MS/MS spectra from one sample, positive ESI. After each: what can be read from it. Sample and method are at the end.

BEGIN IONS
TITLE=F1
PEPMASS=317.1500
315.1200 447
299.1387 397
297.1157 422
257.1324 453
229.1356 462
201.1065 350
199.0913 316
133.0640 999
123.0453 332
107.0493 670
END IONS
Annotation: Ion formula probably C17H21N2O4+. tR 2.7 min.

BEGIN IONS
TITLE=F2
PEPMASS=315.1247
313.1997 398
298.1187 267
297.1140 993 C18H17O4+ loss of H2O
295.0940 188
279.1034 262 C18H15O3+ loss of 2 H2O
271.1248 228
165.0569 237
149.0610 292 C9H9O2+ loss of C9H10O3
133.0658 999 C9H9O+ loss of C9H10O4
107.0503 253 C7H7O+
END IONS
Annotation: The ion is C18H19O5+. This scan alone may not settle the call. tR 2.8 min.
Chance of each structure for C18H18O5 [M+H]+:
5-Hydroxyenterolactone, O=C1OCC(Cc2cccc(O)c2)C1Cc1cc(O)cc(O)c1 (12%)
6-Hydroxyenterolactone, O=C1OCC(Cc2cccc(O)c2)C1Cc1cc(O)ccc1O (6%)
6'-Hydroxyenterolactone, O=C1OCC(Cc2cc(O)ccc2O)C1Cc1cccc(O)c1 (4%)
2-Hydroxyenterolactone, O=C1OCC(Cc2cccc(O)c2)C1Cc1cccc(O)c1O (3%)
4'-Hydroxyenterolactone, O=C1OCC(Cc2ccc(O)c(O)c2)C1Cc1cccc(O)c1 (3%)
none of these (72%)

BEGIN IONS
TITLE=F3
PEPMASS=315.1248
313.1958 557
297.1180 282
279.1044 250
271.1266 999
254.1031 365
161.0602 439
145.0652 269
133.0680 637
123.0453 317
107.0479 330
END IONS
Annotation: Ion formula probably C18H19O5+. This scan alone may not settle the call. tR 2.8 min.

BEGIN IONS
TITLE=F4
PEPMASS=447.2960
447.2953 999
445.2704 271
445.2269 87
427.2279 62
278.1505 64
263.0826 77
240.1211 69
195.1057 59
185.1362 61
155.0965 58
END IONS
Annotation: Not annotated. tR 2.8 min.

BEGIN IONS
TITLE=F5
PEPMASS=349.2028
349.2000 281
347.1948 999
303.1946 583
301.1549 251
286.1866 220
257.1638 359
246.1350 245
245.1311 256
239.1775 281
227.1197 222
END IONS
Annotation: Ion formula probably C20H29O5+. This scan alone may not settle the call. Much of the strong signal is not assigned to this ion. tR 2.8 min.

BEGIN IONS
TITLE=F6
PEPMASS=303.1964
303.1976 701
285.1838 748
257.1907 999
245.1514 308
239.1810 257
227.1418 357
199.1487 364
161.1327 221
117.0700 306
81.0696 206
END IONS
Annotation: The ion is C19H27O3+. tR 2.8 min.

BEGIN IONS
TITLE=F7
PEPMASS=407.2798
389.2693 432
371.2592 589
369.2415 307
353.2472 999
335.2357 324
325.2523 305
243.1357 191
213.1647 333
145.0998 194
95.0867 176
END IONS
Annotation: The ion is C24H39O5+. tR 2.9 min.

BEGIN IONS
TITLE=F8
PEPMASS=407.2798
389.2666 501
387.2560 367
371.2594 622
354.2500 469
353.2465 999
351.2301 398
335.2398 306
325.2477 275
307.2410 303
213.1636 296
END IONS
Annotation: The ion is C24H39O5+. This scan alone may not settle the call. tR 2.9 min.

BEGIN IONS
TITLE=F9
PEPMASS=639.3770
639.3779 170 C35H51N4O7+ precursor
594.3354 360
593.3334 999 C33H45N4O6+ loss of C2H6O
469.2553 178
468.2500 739 C26H34N3O5+ loss of C9H17NO2
344.1735 619 C19H24N2O4+•
343.1685 206 C22H21N3O+•
301.1558 296 C17H21N2O3+
285.1622 173
211.1246 142 C14H15N2+
END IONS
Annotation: C35H51N4O7+; most likely C35H50N4O7 as [M+H]+. No structure assigned. Class: Tetrapyrroles and derivatives. tR 2.9 min.

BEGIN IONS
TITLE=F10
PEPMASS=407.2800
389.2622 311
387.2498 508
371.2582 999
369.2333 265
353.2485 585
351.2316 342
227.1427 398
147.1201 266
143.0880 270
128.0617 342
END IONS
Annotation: The ion is C24H39O5+. Much of the strong signal is not assigned to this ion. tR 2.9 min.

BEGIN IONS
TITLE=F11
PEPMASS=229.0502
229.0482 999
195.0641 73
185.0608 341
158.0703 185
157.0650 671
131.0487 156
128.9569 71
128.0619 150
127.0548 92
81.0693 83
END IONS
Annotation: Losses from the precursor: CO2 to 185.0608. Tentative formulas, best first: C13H9O4+ (score 0.90, explains 41%). If right, neutral C13H8O4, [M+H]+. Assuming C13H9O4+: assigned ions: 185.0608 C12H9O2+, 157.0650 C11H9O+, 131.0487 C9H7O+, 127.0548 C10H7+. tR 2.9 min.

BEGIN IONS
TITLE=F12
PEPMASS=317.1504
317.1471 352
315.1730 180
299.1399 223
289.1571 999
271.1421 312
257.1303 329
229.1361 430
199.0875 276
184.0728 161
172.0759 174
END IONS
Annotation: C17H21N2O4+; most likely C17H20N2O4 as [M+H]+. No structure assigned. tR 3.0 min.

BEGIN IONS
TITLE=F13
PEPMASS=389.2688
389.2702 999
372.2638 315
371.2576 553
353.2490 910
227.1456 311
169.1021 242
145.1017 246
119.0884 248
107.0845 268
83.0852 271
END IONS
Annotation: The ion is C24H37O4+. May be an in-source fragment. tR 3.0 min.

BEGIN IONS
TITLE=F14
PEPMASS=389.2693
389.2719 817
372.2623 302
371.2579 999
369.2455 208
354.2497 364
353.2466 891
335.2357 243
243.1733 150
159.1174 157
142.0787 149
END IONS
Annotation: The ion is C24H37O4+. May be an in-source fragment. tR 3.0 min.

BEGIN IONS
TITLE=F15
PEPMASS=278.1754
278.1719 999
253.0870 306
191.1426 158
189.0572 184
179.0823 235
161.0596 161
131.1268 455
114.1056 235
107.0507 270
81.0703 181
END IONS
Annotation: Low-mass fragments fit 81.0703 C6H9+. tR 3.0 min.

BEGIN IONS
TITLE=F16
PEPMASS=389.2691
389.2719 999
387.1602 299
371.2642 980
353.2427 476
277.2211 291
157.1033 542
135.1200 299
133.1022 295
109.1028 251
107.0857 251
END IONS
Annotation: Ion formula probably C24H37O4+. Much of the strong signal is not assigned to this ion. tR 3.0 min.

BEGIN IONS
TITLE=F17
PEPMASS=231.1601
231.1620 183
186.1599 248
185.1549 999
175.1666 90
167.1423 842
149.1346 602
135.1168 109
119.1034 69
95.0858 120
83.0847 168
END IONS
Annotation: Ion formula probably C12H23O4+. tR 3.0 min.

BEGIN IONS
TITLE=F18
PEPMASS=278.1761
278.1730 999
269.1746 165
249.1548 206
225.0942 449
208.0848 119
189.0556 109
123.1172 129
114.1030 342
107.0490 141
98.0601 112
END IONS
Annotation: Low-mass fragments fit 123.1172 C9H15+, 114.1030 C5H12N3+, 98.0601 C5H8NO+. tR 3.0 min.

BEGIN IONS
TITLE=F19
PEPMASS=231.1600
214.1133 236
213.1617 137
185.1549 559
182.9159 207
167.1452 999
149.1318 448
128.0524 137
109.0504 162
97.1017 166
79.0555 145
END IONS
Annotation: C12H23O4+; most likely C12H22O4 as [M+H]+. No structure assigned. Much of the strong signal is not assigned to this ion. tR 3.0 min.

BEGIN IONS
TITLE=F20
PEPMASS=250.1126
250.1124 999 C11H16N5S+ precursor
194.0520 49
183.0539 38
182.0498 700 C6H8N5S+ loss of C5H8
165.0249 89
152.0557 29
134.0461 145 C5H4N5+ loss of C6H12S
123.0831 20
109.0510 34 C4H5N4+ loss of C7H11NS
79.0579 19
END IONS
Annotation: Ion formula probably C11H16N5S+. This scan alone may not settle the call. tR 3.1 min.
Chance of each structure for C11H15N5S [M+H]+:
N-(3-methylbut-2-enyl)-2-methylsulfanyl-7H-purin-6-amine, CSc1nc(NCC=C(C)C)c2[nH]cnc2n1 (26%)
none of these (74%)

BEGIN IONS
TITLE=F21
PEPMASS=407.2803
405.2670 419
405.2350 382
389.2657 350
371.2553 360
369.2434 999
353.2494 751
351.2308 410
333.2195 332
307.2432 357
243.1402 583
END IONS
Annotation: C24H39O5+; most likely C24H38O5 as [M+H]+. No structure assigned. tR 3.1 min.

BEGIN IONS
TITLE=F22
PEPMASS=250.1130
250.1121 660 C11H16N5S+ precursor
241.1350 69
229.9348 48
195.0557 43
194.0503 189 C7H8N5S+ loss of C4H8
183.0521 82
182.0505 999 C6H8N5S+ loss of C5H8
178.1380 44
167.0273 45
134.0474 168 C5H4N5+ loss of C6H12S
END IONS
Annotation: Ion formula probably C11H16N5S+. This scan alone may not settle the call. tR 3.1 min.
Chance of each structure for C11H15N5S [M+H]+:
N-(3-methylbut-2-enyl)-2-methylsulfanyl-7H-purin-6-amine, CSc1nc(NCC=C(C)C)c2[nH]cnc2n1 (26%)
none of these (74%)

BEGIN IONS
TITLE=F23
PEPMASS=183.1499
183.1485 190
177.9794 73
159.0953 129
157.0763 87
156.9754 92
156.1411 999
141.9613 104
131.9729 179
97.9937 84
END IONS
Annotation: The ion is C10H19N2O+. This scan alone may not settle the call. Much of the strong signal is not assigned to this ion. tR 3.1 min.

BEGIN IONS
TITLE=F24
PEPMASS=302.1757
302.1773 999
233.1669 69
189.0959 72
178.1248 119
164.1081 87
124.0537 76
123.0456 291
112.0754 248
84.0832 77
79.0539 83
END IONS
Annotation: Ion formula probably C18H24NO3+. tR 3.1 min.

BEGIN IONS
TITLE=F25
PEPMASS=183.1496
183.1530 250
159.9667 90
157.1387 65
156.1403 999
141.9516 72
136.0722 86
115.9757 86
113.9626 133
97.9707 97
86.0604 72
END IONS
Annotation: The ion is C10H19N2O+. This scan alone may not settle the call. Much of the strong signal is not assigned to this ion. tR 3.1 min.

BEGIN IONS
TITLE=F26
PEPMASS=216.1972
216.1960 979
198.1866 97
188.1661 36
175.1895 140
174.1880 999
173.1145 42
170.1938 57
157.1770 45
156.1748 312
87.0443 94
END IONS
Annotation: The ion is C12H26NO2+. This scan alone may not settle the call. tR 3.2 min.

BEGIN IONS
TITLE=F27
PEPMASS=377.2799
377.2816 706 C22H37N2O3+ precursor
375.2057 188
360.2739 408
359.2694 999 C22H35N2O2+ loss of H2O
342.2442 214 C22H32NO2+ loss of H2O + NH3
173.0965 136 C12H13O+
121.0988 133
107.0882 152
93.0695 124 C7H9+
79.0547 187 C6H7+
END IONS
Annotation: Ion formula probably C22H37N2O3+. tR 3.2 min.
Chance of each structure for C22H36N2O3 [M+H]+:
CC(=NO)C1CCC2C3CCC4CC(=NO)CCC4(C)C3C(C)(O)CC12C (22%)
none of these (78%)

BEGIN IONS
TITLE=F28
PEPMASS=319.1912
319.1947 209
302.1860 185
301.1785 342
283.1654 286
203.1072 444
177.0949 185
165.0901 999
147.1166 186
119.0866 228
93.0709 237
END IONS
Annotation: The ion is C19H27O4+. tR 3.2 min.

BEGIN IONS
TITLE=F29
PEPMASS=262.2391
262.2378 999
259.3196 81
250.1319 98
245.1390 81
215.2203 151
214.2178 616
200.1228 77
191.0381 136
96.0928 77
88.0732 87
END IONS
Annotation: Ion formula probably C14H32NO3+. This scan alone may not settle the call. tR 3.2 min.

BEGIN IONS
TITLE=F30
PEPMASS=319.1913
319.1894 239 C19H27O4+ precursor
301.1806 360 C19H25O3+ loss of H2O
284.1749 96
283.1691 256 C19H23O2+ loss of 2 H2O
273.1848 109 C18H25O2+ loss of CH2O2
255.1767 75
203.1083 355 C13H15O2+ loss of C6H12O2
166.0957 148
165.0920 999 C10H13O2+ loss of C9H14O2
149.0977 76
END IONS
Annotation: C19H27O4+; most likely C19H26O4 as [M+H]+. No structure assigned. tR 3.3 min.
Chance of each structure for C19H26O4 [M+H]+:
Cc1c(C)c2c(c(C)c1O)C=CC(C)(CCCC(C)C(=O)O)O2 (in silico) (11%)
none of these (89%)

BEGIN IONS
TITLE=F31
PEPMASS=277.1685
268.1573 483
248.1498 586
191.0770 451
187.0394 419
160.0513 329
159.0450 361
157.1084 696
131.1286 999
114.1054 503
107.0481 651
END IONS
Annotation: Low-mass fragments fit 157.1084 C6H13N4O+. tR 3.3 min.

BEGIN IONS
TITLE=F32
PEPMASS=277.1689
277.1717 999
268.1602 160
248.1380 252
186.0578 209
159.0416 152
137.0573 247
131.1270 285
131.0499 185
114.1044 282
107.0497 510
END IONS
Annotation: Unknown. tR 3.3 min.

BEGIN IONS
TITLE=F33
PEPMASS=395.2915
395.2896 511 C22H39N2O4+ precursor
393.2898 62
393.1821 104
378.2912 144
377.2810 999 C22H37N2O3+ loss of H2O
360.2668 78
359.2718 316 C22H35N2O2+ loss of 2 H2O
330.2375 72
87.0930 115
81.0700 57 C6H9+
END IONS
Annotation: C22H39N2O4+; most likely C22H38N2O4 as [M+H]+. No structure assigned. tR 3.3 min.

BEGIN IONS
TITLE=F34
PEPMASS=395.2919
395.2918 679 C22H39N2O4+ precursor
393.2973 37
393.1800 67
378.2865 163
377.2816 999 C22H37N2O3+ loss of H2O
360.2670 67
359.2697 246 C22H35N2O2+ loss of 2 H2O
330.2414 99
88.0756 51 C4H10NO+
87.0924 142 C4H11N2+
END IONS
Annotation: C22H39N2O4+; most likely C22H38N2O4 as [M+H]+. No structure assigned. This scan alone may not settle the call. tR 3.3 min.

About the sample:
Species: Homo sapiens
Instrument: maXis
Preparation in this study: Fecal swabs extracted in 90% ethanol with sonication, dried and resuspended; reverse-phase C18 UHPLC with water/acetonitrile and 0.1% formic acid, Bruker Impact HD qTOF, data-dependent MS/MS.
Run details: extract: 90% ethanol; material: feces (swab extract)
Project: AMG 500 09202016
